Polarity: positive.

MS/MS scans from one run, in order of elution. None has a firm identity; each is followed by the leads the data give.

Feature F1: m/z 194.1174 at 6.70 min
{58.066, 178} [C3H8N+] {135.044, 550} [C8H7O2+] {194.118, 999} [C11H16NO2+ precursor]
[M]+ of C11H16NO2; best candidate, uncertain: (4-carboxyphenyl)methyl-trimethylazanium, C[N+](C)(C)Cc1ccc(C(=O)O)cc1. (p = 0.58).
Candidates for C11H16NO2 [M]+, with the chance of each: (4-carboxyphenyl)methyl-trimethylazanium, C[N+](C)(C)Cc1ccc(C(=O)O)cc1: 0.58 | (3-carboxyphenyl)methyl-trimethylazanium, C[N+](C)(C)Cc1cccc(C(=O)O)c1: 0.06 | other: 0.36

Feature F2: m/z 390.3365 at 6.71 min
{55.055, 65} [C4H7+] {67.055, 248} [C5H7+] {69.070, 121} [C5H9+] {79.054, 230} [C6H7+] {81.070, 233} [C6H9+] {91.054, 312} [C7H7+] {93.070, 212} [C7H9+] {95.085, 202} [C7H11+] {97.065, 94} [C6H9O+] {99.044, 460} [C5H7O2+] {105.070, 204} [C8H9+] {107.085, 131} [C8H11+] {109.101, 82} [C8H13+] {117.070, 124} [C9H9+] {119.085, 296} [C9H11+] {121.101, 105} [C9H13+] {129.070, 70} [C10H9+] {131.085, 152} [C10H11+] {133.101, 148} [C10H13+] {145.101, 90} [C11H13+] {147.117, 64} [C11H15+] {149.023, 58} {157.101, 115} [C12H13+] {171.117, 83} [C13H15+] {203.179, 93} [C15H23+] {269.226, 67} {331.263, 198} [C22H35O2+] {390.337, 999} [C25H44NO2+ precursor]
Likely the lipid FA 20:4 ester of choline (C25H44NO2, [M]+). (p = 0.72)

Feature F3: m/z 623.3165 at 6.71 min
{57.070, 179} [C4H9+] {69.070, 44} [C5H9+] {71.086, 193} [C5H11+] {81.070, 74} [C6H9+] {83.086, 68} [C6H11+] {85.101, 134} [C6H13+] {95.085, 101} [C7H11+] {97.101, 50} [C7H13+] {109.101, 62} [C8H13+] {120.966, 110} {176.992, 253} [C3H7NaO5P+] {184.073, 185} [C9H12O4+•] {195.003, 73} [C3H9NaO6P+] {203.052, 234} [C6H12NaO6+] {265.008, 483} [C6H11NaO8P+] {283.018, 999} [C6H13NaO9P+] {341.305, 808} [C21H41O3+] {342.309, 107} {357.056, 51} [C9H19NaO11P+] {381.299, 61} {443.253, 760} [C21H41NaO6P+] {444.255, 82} {461.264, 134} [C21H43NaO7P+] {623.317, 561} [C27H53NaO12P+ precursor]
Likely the lipid LPI 18:0 (C27H53O12P, [M+Na]+). (p = 0.77)

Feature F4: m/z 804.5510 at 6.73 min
{57.070, 75} [C4H9+] {67.055, 59} [C5H7+] {71.073, 53} {71.086, 66} [C5H11+] {81.070, 65} [C6H9+] {85.101, 52} [C6H13+] {86.096, 710} [C5H12N+] {91.054, 66} [C7H7+] {95.085, 94} [C7H11+] {109.101, 44} [C8H13+] {119.086, 50} [C9H11+] {146.982, 999} [C2H5NaO4P+] {184.073, 465} {313.273, 75} [C19H37O3+] {621.485, 318} {622.489, 69} {745.477, 87} [C41H71NaO8P+]
Ion C44H80NNaO8P+, likely [M+Na]+ of C44H80NO8P; structure open. Class: Glycerophospholipids. (p = 0.75)

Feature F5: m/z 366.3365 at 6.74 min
{55.055, 72} [C4H7+] {67.055, 240} [C5H7+] {69.070, 147} [C5H9+] {81.070, 388} [C6H9+] {83.086, 92} [C6H11+] {93.070, 55} [C7H9+] {95.085, 356} [C7H11+] {107.086, 43} [C8H11+] {109.101, 144} [C8H13+] {121.101, 40} [C9H13+] {123.117, 61} [C9H15+] {307.262, 999} [C20H35O2+] {308.266, 113} {366.337, 765} [C23H44NO2+ precursor]
A weak lead: FA 18:2 ester of choline, C23H44NO2, [M]+. (p = 0.65)

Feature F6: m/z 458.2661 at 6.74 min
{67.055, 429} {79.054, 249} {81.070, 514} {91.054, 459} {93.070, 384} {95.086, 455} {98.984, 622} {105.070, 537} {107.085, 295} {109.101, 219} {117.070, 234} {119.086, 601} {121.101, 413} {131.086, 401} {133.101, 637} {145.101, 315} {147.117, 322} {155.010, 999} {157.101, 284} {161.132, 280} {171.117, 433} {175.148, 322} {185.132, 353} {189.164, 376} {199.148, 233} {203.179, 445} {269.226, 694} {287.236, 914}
Tentative formulas, best first: C23H41NO6P+ 0.78. If right, neutral C23H40NO6P, [M+H]+. Assuming C23H41NO6P+: fragments: 287.236 C20H31O+, 269.226 C20H29+, 203.179 C15H23+, 199.148 C15H19+, 189.164 C14H21+, 185.132 C14H17+, 175.148 C13H19+, 171.117 C13H15+, 161.132 C12H17+, 157.101 C12H13+, 155.010 C3H8O5P+, 147.117 C11H15+, 145.101 C11H13+, 133.101 C10H13+, 131.086 C10H11+, 121.101 C9H13+, 119.086 C9H11+, 117.070 C9H9+, 109.101 C8H13+, 107.085 C8H11+, 105.070 C8H9+, 98.984 H4O4P+, 95.086 C7H11+, 93.070 C7H9+, 91.054 C7H7+, 81.070 C6H9+, 79.054 C6H7+, 67.055 C5H7+. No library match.

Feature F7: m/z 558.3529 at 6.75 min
{86.096, 149} [C5H12N+] {100.112, 108} [C6H14N+] {104.107, 999} [C5H14NO+] {146.982, 166} [C2H5NaO4P+] {353.305, 53} [C22H41O3+] {499.279, 357} [C24H45NaO7P+] {500.281, 49} {558.353, 115} [C27H54NNaO7P+ precursor]
A weak lead: LPC 19:1, C27H54NO7P, [M+Na]+. (p = 0.50)

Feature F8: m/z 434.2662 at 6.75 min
{67.055, 176} [C5H7+] {69.070, 57} [C5H9+] {79.054, 41} [C6H7+] {81.070, 295} [C6H9+] {83.086, 66} [C6H11+] {93.070, 80} [C7H9+] {95.085, 314} [C7H11+] {98.984, 278} [H4O4P+] {107.085, 67} [C8H11+] {109.101, 187} [C8H13+] {119.086, 46} [C9H11+] {121.101, 96} [C9H13+] {123.117, 107} [C9H15+] {133.101, 68} [C10H13+] {135.117, 65} [C10H15+] {137.132, 68} [C10H17+] {147.117, 60} [C11H15+] {149.132, 67} [C11H17+] {151.148, 72} [C11H19+] {155.010, 999} [C3H8O5P+] {161.132, 68} [C12H17+] {163.148, 62} [C12H19+] {165.164, 41} [C12H21+] {175.148, 60} [C13H19+] {245.226, 199} [C18H29+] {263.237, 431} [C18H31O+] {264.240, 48}
Ion formula probably C21H41NO6P+. (p = 0.53).
Candidates for C21H37O6P [M+NH4]+, with the chance of each: CPA(18:2(9Z,12Z)/0:0), CCCCCC=CCC=CCCCCCCCC(=O)OCC1COP(=O)(O)O1: 0.44 | other: 0.56

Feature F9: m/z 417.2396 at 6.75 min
{67.055, 160} [C5H7+] {69.070, 51} [C5H9+] {79.054, 42} [C6H7+] {81.070, 317} [C6H9+] {83.086, 57} [C6H11+] {93.070, 76} [C7H9+] {95.085, 342} [C7H11+] {98.984, 297} [H4O4P+] {107.085, 66} [C8H11+] {109.101, 217} [C8H13+] {121.101, 113} [C9H13+] {123.117, 126} [C9H15+] {133.101, 62} [C10H13+] {135.117, 79} [C10H15+] {137.132, 82} [C10H17+] {147.117, 62} [C11H15+] {149.132, 79} [C11H17+] {151.148, 79} [C11H19+] {155.010, 999} [C3H8O5P+] {161.132, 62} [C12H17+] {163.148, 64} [C12H19+] {165.164, 50} [C12H21+] {175.148, 54} [C13H19+] {245.226, 198} [C18H29+] {263.237, 429} [C18H31O+] {264.240, 44}
Ion formula probably C21H38O6P+. (p = 0.64).
Candidates for C21H37O6P [M+H]+, with the chance of each: CPA(18:2(9Z,12Z)/0:0), CCCCCC=CCC=CCCCCCCCC(=O)OCC1COP(=O)(O)O1: 0.43 | other: 0.57

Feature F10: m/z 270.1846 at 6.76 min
{172.112, 60} [C12H14N+] {184.112, 65} [C13H14N+] {200.143, 203} [C14H18N+] {214.159, 216} [C15H20N+] {242.190, 999} [C17H24N+] {243.194, 91} {270.185, 656} [C18H24NO+ precursor]
Ion C18H24NO+, likely [M+H]+ of C18H23NO; structure open. (p = 0.80)

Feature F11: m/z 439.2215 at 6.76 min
{85.028, 15} [C4H5O2+] {176.992, 264} [C3H7NaO5P+] {439.222, 999} [C21H37NaO6P+ precursor]
Ion formula probably C21H37NaO6P+. This scan alone may not settle the call. (p = 0.72).
Candidates for C21H37O6P [M+Na]+, with the chance of each: CPA(18:2(9Z,12Z)/0:0), CCCCCC=CCC=CCCCCCCCC(=O)OCC1COP(=O)(O)O1: 0.21 | CC=CCC=CCC=CCCCCCCCCC1OCC(COP(=O)(O)O)O1: 0.04 | other: 0.75

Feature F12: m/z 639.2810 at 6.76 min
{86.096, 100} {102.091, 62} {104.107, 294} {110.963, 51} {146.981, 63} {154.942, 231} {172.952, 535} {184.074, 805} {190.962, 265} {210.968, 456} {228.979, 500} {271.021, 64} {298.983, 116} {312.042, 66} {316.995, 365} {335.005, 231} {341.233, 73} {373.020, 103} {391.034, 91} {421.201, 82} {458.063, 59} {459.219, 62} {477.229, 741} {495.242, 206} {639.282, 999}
Losses from the precursor: C6H10O5 to 477.229. By mass alone: 104.107 C5H14NO+, 102.091 C5H12NO+, 86.096 C5H12N+. Possible markers: 104.107 (choline). No confident formula. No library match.

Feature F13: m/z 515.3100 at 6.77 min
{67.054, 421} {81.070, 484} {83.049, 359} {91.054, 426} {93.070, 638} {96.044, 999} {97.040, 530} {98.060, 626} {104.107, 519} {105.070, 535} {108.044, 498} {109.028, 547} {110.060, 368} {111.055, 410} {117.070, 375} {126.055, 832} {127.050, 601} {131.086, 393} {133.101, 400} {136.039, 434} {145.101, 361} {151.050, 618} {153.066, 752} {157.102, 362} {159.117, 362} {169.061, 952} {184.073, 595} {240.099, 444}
By mass alone: 169.061 C7H9N2O3+, 159.117 C12H15+, 157.102 C12H13+, 153.066 C7H9N2O2+, 145.101 C11H13+, 133.101 C10H13+, 131.086 C10H11+, 127.050 C5H7N2O2+, 117.070 C9H9+, 111.055 C5H7N2O+, 110.060 C6H8NO+, 109.028 C6H5O2+, 108.044 C6H6NO+, 105.070 C8H9+, 104.107 C5H14NO+, 98.060 C5H8NO+, 97.040 C4H5N2O+, 96.044 C5H6NO+, 93.070 C7H9+, 91.054 C7H7+, 83.049 C5H7O+, 81.070 C6H9+, 67.054 C5H7+. Possible markers: 104.107 (choline), 91.054 (benzyl or tropylium). Tentative formulas, best first: C29H43N2O6+ 0.18. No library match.

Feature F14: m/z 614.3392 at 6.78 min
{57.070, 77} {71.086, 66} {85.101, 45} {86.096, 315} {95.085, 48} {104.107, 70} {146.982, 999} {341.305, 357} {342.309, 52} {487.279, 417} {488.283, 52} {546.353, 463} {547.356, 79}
By mass alone: 104.107 C5H14NO+, 86.096 C5H12N+, 71.086 C5H11+, 57.070 C4H9+. No confident formula. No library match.

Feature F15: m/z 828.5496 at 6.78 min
{57.070, 51} [C4H9+] {67.055, 54} [C5H7+] {71.073, 96} {71.086, 49} [C5H11+] {81.070, 52} [C6H9+] {86.096, 773} [C5H12N+] {95.086, 44} [C7H11+] {104.107, 144} [C5H14NO+] {125.000, 105} {146.982, 999} [C2H5NaO4P+] {184.073, 952} {185.076, 45} {645.486, 320}
Ion formula probably C46H80NNaO8P+. Class: Glycerophospholipids. (p = 0.85)
